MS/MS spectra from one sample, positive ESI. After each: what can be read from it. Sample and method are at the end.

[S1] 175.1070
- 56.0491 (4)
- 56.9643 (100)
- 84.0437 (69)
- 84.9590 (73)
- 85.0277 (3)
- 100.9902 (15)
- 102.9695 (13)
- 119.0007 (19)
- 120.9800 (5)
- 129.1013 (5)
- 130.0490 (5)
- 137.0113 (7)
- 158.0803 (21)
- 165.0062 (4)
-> Fragment formulas: 158.0803 C7H12NO3+, 84.0437 C4H6NO+. Composition C7H15N2O3+; not identified further. Much of the strong signal is not assigned to this ion. Retention time: 1.8 min.

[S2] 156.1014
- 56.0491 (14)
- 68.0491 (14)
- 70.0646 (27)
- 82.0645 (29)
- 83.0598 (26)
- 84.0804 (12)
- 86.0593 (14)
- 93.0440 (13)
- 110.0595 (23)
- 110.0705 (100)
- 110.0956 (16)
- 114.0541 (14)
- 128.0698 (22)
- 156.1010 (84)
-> Fragments: 128.0698 C6H10NO2+, 110.0595 C6H8NO+, 82.0645 C5H8N+, 70.0646 C4H8N+. Composition C8H14NO2+; not identified further. Retention time: 1.3 min.

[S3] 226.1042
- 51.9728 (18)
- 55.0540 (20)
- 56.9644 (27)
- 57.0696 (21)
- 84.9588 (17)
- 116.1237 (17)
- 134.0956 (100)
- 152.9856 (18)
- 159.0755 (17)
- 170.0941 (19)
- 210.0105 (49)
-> Composition C9H17NNaO4+; not identified further. This ion alone may not settle the call. Retention time: 1.7 min.

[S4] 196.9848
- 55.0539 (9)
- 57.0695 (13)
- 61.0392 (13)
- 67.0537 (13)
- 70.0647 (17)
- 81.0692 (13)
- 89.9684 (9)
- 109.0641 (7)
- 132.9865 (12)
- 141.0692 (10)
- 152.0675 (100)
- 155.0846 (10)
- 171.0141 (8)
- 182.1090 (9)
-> No confident match or formula. Retention time: 1.3 min.

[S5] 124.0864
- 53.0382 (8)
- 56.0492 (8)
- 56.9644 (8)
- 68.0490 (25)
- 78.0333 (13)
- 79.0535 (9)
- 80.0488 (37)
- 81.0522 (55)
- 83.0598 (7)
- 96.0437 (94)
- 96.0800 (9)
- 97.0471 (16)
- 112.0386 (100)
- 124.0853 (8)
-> Tentative composition C6H10N3+. This spectrum alone may not be enough to confirm it. Retention time: 1.5 min.

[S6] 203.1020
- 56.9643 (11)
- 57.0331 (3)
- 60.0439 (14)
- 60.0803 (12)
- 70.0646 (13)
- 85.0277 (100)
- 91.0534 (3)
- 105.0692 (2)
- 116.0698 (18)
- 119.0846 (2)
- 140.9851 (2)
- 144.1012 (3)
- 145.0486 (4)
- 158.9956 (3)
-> [M+H]+ of C8H14N2O4; a weak lead is Ser-Pro, NC(CO)C(=O)N1CCCC1C(=O)O or something close to it. Retention time: 1.7 min.
Possible structures for C8H14N2O4 [M+H]+ (probability): 0.63 Ser-Pro, NC(CO)C(=O)N1CCCC1C(=O)O; 0.37 other

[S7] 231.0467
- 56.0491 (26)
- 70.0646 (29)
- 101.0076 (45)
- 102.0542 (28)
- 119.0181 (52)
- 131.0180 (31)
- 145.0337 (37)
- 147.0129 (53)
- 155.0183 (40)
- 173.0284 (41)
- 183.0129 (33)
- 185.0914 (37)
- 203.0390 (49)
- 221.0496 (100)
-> Low-mass fragments fit 56.0491 C3H6N+. Retention time: 1.4 min.

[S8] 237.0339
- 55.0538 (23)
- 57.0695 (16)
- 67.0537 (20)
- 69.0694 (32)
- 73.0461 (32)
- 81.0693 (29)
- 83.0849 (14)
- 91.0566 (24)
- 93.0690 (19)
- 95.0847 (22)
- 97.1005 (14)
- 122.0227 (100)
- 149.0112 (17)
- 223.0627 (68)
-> Low-mass fragments fit 67.0537 C5H7+, 55.0538 C4H7+. Retention time: 1.2 min.

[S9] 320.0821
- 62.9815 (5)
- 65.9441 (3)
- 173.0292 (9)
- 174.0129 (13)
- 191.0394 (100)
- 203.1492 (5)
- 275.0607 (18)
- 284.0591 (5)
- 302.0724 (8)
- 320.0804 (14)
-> Losses from the precursor: CH3NO to 275.0607, C5H7NO3 to 191.0394. Retention time: 1.2 min.

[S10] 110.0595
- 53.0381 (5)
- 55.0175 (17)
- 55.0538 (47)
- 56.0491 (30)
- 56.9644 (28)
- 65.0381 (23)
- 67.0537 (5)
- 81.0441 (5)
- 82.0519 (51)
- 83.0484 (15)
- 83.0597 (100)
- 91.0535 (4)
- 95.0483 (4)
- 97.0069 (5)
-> Composition C6H8NO+; not identified further. This scan alone may not settle the call. Much of the strong signal is not assigned to this ion. Retention time: 1.4 min.

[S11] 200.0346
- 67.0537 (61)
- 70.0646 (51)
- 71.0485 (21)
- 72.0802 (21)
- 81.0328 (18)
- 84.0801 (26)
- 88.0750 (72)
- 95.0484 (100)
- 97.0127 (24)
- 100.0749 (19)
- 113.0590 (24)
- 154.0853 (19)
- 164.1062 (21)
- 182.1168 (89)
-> [M+Na]+ of C6H11NO3S; best candidate, uncertain: 2-amino-3-prop-2-enylsulfinylpropanoic acid, C=CC[S+]([O-])CC(N)C(=O)O. Likely class: Carboxylic acids and derivatives. This ion alone may not settle the call. Retention time: 1.6 min.

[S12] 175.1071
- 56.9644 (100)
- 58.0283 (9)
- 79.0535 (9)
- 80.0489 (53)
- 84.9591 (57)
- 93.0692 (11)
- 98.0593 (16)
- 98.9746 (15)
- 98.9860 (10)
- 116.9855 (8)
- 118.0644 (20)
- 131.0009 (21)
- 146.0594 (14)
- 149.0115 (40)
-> Composition C7H15N2O3+; not identified further. This scan alone may not settle the call. Much of the strong signal is not assigned to this ion. Retention time: 1.4 min.

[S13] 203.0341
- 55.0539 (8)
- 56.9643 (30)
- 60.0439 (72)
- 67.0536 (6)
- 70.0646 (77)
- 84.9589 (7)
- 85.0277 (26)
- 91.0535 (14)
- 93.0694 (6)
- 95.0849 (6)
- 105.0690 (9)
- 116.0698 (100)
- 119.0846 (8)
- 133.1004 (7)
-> Low-mass fragments fit 70.0646 C4H8N+, 60.0439 C2H6NO+. Retention time: 1.6 min.

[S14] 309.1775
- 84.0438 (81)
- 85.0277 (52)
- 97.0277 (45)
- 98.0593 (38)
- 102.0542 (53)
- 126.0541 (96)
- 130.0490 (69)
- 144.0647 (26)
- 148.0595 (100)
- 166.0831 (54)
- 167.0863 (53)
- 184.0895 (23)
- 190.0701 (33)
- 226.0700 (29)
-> Tentative composition C14H26N2NaO4+. This ion alone may not settle the call. Retention time: 1.3 min.

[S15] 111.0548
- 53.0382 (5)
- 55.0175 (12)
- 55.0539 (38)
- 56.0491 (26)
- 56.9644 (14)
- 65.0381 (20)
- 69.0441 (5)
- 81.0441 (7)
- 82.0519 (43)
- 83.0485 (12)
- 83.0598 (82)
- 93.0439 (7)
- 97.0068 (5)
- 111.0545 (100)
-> [M+H]+ of C5H6N2O; best candidate, uncertain: Imidazole-4-acetaldehyde, O=CCc1c[nH]cn1. Likely class: Azoles. Retention time: 1.6 min.
Possible structures for C5H6N2O [M+H]+ (probability): 0.69 Imidazole-4-acetaldehyde, O=CCc1c[nH]cn1; 0.04 1,2-dihydropyrazine-2-carbaldehyde, O=CC1C=NC=CN1; 0.27 other

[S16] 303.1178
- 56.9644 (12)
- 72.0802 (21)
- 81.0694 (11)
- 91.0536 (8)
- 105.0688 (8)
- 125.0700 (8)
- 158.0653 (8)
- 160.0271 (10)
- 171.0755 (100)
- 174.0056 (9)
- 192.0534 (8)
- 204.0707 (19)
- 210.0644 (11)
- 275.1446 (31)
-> Fragments: 171.0755 C7H11N2O3+, 125.0700 C6H9N2O+, 105.0688 C8H9+, 91.0536 C7H7+, 81.0694 C6H9+, 72.0802 C4H10N+. Tentative composition C12H19N2O7+. Retention time: 1.5 min.
Possible structures for C12H18N2O7 [M+H]+ (probability): 0.18 O=c1[nH]c(=O)n(C2OC(CO)C(O)C2O)cc1CCCO; 0.82 other

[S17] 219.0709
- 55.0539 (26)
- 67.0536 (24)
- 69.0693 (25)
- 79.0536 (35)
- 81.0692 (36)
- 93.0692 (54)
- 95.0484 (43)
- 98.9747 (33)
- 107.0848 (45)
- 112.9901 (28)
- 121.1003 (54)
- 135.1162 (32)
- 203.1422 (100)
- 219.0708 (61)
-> No confident match or formula. Retention time: 1.3 min.

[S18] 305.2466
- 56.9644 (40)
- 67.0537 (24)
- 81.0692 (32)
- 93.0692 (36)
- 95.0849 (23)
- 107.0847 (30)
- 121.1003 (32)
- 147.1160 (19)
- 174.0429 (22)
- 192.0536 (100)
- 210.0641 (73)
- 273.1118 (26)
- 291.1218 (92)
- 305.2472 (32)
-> Composition C20H33O2+; not identified further. Much of the strong signal is not assigned to this ion. Retention time: 1.5 min.

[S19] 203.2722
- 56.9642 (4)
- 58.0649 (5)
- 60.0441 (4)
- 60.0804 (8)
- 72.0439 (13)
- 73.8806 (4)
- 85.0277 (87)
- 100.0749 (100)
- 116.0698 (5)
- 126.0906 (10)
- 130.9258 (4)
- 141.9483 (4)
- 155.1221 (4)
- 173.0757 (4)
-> No confident match or formula. Retention time: 1.7 min.

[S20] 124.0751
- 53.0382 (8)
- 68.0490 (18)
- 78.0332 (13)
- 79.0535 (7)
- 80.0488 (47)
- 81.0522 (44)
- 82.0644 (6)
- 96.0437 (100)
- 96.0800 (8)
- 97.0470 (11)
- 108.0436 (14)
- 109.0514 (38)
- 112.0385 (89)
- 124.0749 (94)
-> Likely formula C7H9NO ([M+H]+, ion C7H10NO+). Retention time: 1.7 min.

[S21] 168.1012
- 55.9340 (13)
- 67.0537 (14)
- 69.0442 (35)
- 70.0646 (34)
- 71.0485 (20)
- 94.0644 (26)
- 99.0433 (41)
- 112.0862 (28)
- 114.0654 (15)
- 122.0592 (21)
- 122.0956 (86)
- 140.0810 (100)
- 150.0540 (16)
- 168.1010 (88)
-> Assigned ions: 122.0956 C8H12N+, 99.0433 C5H7O2+, 70.0646 C4H8N+. Composition C9H14NO2+; not identified further. Retention time: 1.6 min.

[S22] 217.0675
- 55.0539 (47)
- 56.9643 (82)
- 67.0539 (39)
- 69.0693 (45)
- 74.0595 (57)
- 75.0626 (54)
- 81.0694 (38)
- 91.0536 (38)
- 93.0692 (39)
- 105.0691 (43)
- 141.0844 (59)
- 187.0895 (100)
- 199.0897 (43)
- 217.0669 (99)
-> Low-mass fragments fit 105.0691 C8H9+, 93.0692 C7H9+, 74.0595 C3H8NO+, 67.0539 C5H7+, 55.0539 C4H7+. Retention time: 1.6 min.

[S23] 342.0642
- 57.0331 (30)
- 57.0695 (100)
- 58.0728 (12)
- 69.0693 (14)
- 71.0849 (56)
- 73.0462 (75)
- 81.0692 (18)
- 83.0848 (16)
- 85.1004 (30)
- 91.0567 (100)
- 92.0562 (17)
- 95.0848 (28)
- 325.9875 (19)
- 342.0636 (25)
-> Low-mass fragments fit 95.0848 C7H11+, 85.1004 C6H13+, 71.0849 C5H11+, 57.0695 C4H9+, 57.0331 C3H5O+. Retention time: 1.2 min.

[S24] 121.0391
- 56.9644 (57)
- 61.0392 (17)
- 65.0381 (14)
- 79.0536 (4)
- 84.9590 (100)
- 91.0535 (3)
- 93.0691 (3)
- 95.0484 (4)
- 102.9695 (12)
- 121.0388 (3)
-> Tentative composition C6H5N2O+. Much of the strong signal is not assigned to this ion. Retention time: 1.8 min.

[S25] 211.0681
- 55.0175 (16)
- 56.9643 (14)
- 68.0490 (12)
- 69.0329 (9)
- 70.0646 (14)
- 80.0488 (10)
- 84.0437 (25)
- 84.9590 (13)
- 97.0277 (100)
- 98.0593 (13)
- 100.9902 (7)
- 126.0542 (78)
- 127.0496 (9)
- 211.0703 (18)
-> Likely formula C9H10N2O4 ([M+H]+, ion C9H11N2O4+). Retention time: 1.7 min.

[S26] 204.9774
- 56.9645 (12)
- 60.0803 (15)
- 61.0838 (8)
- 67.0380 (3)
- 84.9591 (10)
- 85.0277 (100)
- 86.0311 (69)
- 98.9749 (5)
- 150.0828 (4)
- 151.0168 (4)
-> No confident match or formula. Retention time: 1.7 min.

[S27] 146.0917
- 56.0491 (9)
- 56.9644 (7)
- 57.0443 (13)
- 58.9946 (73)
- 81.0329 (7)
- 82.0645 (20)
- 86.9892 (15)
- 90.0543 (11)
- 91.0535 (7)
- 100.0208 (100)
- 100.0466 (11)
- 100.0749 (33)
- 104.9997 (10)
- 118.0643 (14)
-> Likely formula C5H11N3O2 ([M+H]+, ion C5H12N3O2+). Much of the strong signal is not assigned to this ion. Retention time: 1.4 min.

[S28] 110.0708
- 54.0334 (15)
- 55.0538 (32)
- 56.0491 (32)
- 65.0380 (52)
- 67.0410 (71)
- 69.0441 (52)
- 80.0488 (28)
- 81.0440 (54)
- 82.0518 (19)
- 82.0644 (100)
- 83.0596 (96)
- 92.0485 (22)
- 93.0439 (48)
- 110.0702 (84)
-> Peaks explained: 93.0439 C5H5N2+, 83.0596 C4H7N2+, 81.0440 C4H5N2+, 69.0441 C3H5N2+, 56.0491 C3H6N+, 55.0538 C4H7+. Composition C5H8N3+; not identified further. May be an in-source fragment. Retention time: 1.7 min.

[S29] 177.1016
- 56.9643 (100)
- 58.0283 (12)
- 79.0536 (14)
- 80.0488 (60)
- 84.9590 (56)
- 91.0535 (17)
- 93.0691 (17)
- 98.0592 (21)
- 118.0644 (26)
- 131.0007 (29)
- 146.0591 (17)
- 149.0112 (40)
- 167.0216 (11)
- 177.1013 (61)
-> Composition C10H13N2O+; not identified further. Much of the strong signal is not assigned to this ion. Retention time: 1.6 min.

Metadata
Source: Homo sapiens
Mass spectrometer: Orbitrap Fusion Lumos
Sample metadata: group: suite 2 material C; extract: cold ethanol protein precipitation; material: plasma (NIST RM 8231 suite); method: C18 HSS T3, positive mode
Title: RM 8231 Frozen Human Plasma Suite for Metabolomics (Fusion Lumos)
